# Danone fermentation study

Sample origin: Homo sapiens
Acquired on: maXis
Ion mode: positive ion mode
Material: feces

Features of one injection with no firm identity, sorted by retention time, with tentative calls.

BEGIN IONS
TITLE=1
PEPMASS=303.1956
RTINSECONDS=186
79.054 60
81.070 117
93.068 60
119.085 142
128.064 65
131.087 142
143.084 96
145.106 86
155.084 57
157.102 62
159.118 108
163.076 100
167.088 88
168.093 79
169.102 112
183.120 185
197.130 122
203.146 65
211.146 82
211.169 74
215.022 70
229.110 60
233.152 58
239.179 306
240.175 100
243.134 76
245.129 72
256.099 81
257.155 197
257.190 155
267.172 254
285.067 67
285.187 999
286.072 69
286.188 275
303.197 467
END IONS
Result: The ion is C19H27O3+.

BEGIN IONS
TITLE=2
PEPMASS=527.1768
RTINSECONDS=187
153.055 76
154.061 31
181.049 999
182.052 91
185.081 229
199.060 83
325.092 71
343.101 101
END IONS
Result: Tentatively COc1cc(C(=O)OCC2OC(Oc3cc(OC)c(OC)c(OC)c3)C(O)C(O)C2O)cc(OC)c1O or a related isomer (C24H30O13, [M+H]+). Likely class: Tannins.
Structure candidates for C24H30O13 [M+H]+, most likely first: 12% COc1cc(C(=O)OCC2OC(Oc3cc(OC)c(OC)c(OC)c3)C(O)C(O)C2O)cc(OC)c1O; 4% COc1cc(OC)c(OC2OC(COC(=O)c3cc(OC)c(O)c(OC)c3)C(O)C(O)C2O)c(OC)c1 (in silico); 84% none of these
Peaks: 343.101 C15H19O9+; 325.092 C15H17O8+; 199.060 C9H11O5+; 185.081 C9H13O4+; 181.049 C9H9O4+; 153.055 C8H9O3+

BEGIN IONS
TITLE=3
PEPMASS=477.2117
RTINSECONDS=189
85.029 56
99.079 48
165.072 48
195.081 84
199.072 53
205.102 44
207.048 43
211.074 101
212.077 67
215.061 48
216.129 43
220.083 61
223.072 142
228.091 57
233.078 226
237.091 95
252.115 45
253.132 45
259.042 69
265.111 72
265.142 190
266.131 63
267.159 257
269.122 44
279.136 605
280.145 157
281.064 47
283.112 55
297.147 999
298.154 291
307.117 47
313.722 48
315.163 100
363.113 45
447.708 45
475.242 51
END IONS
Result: The ion is C25H33O9+. This scan alone may not settle the call.

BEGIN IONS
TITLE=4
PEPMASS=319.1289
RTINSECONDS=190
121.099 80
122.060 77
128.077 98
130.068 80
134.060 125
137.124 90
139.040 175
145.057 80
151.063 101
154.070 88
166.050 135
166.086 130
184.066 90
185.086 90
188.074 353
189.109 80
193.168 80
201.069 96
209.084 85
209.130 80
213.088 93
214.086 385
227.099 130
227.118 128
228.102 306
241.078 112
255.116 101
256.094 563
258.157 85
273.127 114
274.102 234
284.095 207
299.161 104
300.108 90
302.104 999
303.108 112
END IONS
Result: Ion formula probably C19H20NaO3+. Another ion of the same compound would help confirm this. Some main peaks are unassigned, so the spectrum may be mixed.

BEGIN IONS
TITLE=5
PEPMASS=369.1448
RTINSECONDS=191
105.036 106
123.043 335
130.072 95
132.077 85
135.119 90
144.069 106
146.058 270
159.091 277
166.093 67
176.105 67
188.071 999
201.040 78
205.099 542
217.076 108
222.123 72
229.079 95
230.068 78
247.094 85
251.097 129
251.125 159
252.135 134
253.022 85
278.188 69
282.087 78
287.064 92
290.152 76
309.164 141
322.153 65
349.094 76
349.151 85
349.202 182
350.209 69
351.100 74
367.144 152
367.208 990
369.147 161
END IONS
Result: Ion C20H21N2O5+, likely [M+H]+ of C20H20N2O5; structure open.

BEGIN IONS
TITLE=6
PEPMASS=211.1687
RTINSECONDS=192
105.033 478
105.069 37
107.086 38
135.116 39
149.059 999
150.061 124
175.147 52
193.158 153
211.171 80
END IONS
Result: Ion C13H23O2+, likely [M+H]+ of C13H22O2; structure open. Some main peaks are unassigned, so the spectrum may be mixed.

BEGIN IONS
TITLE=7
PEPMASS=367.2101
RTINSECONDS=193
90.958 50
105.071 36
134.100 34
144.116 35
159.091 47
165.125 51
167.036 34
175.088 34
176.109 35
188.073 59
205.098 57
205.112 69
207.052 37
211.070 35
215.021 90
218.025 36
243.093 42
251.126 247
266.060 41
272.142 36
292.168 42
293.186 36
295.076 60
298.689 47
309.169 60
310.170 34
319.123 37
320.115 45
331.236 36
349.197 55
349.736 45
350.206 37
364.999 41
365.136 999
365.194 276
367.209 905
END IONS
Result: Ion formula probably C18H32NaO6+. This scan alone may not settle the call.

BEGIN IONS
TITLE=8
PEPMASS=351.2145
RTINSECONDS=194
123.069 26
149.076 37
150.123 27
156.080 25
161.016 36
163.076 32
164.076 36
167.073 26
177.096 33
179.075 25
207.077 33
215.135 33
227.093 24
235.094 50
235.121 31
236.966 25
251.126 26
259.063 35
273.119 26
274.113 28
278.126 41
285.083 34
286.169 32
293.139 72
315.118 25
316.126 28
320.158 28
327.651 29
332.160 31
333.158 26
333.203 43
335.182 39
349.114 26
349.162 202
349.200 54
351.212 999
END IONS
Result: Losses from the precursor: H2O to 333.203. Small ions: 150.123 C5H16N3O2+. No confident formula. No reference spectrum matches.

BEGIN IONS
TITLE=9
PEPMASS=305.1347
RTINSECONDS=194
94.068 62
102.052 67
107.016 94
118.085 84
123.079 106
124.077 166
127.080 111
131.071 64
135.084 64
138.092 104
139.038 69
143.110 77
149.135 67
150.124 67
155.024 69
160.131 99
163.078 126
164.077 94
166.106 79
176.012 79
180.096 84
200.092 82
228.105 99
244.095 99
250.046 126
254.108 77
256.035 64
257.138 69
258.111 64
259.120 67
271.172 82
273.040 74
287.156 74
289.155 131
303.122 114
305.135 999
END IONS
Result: Ion formula probably C15H22NaO5+. This scan alone may not settle the call.

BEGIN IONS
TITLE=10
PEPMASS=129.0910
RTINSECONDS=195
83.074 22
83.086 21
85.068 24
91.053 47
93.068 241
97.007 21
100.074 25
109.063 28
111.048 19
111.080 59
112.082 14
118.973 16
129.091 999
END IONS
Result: The ion is C7H13O2+. This scan alone may not settle the call.

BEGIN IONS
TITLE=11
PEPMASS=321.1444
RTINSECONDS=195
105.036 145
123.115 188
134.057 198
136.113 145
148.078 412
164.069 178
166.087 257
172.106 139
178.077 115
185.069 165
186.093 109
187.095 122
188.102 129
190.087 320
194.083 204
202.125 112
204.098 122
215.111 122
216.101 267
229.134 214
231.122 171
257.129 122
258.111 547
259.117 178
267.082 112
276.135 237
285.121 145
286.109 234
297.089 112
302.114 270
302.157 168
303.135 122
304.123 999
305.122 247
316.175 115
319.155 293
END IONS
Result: Losses from the precursor: H2O to 303.135, CH2O2 + H2O to 257.129. Small ions: 136.113 C9H14N+. No confident formula. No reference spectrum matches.

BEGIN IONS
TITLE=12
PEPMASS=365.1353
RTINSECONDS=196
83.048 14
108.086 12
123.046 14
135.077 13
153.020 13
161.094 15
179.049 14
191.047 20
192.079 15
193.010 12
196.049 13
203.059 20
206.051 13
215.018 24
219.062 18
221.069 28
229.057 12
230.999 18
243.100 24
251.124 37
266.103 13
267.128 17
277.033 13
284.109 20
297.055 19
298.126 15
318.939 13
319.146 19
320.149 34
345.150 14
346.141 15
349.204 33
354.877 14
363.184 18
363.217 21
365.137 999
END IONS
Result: Ion formula probably C20H22NaO5+. This scan alone may not settle the call.

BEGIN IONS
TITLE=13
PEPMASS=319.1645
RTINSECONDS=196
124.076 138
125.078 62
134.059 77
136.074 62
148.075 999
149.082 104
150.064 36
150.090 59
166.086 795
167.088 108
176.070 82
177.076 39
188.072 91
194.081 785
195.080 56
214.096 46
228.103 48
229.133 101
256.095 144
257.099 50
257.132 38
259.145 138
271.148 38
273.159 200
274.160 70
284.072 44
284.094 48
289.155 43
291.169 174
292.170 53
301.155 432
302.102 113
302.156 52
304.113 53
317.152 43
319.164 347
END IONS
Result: Ion C17H23N2O4+, likely [M+H]+ of C17H22N2O4; structure open.
Peaks: 319.164 precursor; 301.155 C17H21N2O3+ (loss of H2O); 291.169 C16H23N2O3+ (loss of CO); 289.155 C16H21N2O3+ (loss of CH2O); 273.159 C16H21N2O2+ (loss of CH2O2); 259.145 C15H19N2O2+ (loss of C2H4O2); 229.133 C14H17N2O+ (loss of C3H6O3); 228.103 C14H14NO2+ (loss of C3H9NO2); 195.080 C14H11O+; 194.081 C10H12NO3+; 176.070 C10H10NO2+; 166.086 C9H12NO2+; 149.082 C6H13O4+; 124.076 C7H10NO+

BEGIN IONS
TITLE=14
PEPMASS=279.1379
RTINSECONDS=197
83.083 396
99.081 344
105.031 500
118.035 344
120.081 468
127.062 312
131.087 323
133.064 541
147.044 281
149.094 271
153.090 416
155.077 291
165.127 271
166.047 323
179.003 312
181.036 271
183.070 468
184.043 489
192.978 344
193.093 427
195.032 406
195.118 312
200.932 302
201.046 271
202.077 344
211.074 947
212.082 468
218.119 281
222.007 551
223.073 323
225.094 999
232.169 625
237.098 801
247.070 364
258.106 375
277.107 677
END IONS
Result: Losses from the precursor: C5H8 to 211.074. Small ions: 120.081 C8H10N+, 99.081 C6H11O+. No confident formula. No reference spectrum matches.

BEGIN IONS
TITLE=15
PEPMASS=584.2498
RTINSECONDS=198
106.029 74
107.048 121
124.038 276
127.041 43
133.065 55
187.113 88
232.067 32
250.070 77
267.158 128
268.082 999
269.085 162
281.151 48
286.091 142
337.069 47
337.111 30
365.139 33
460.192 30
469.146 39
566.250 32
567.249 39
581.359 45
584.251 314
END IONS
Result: Ion C31H38NO10+, likely [M+H]+ of C31H37NO10; structure open. This scan alone may not settle the call.
Structure candidates for C31H37NO10 [M+H]+, most likely first: 18% O=C(OCC1OC(OC(CCc2ccc(O)cc2)CC(O)CCc2ccc(O)cc2)C(O)C(O)C1O)c1cccnc1 (in silico); 82% none of these
Peaks: 584.251 precursor; 268.082 C12H14NO6+; 267.158 C15H23O4+; 187.113 C13H15O+; 133.065 C9H9O+; 106.029 C6H4NO+

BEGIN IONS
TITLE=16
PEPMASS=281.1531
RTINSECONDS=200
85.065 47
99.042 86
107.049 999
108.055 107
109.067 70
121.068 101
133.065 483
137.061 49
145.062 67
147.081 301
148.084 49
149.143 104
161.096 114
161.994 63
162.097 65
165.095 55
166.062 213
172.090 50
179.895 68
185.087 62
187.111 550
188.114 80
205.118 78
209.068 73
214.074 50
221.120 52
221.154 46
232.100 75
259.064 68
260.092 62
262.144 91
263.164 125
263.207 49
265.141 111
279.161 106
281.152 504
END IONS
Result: Candidate ion formulas, none certain: C19H21O2+ 0.83. Under C19H21O2+: assigned ions: 187.111 C13H15O+, 161.096 C11H13O+, 147.081 C10H11O+, 133.065 C9H9O+, 107.049 C7H7O+, 85.065 C5H9O+. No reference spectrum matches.
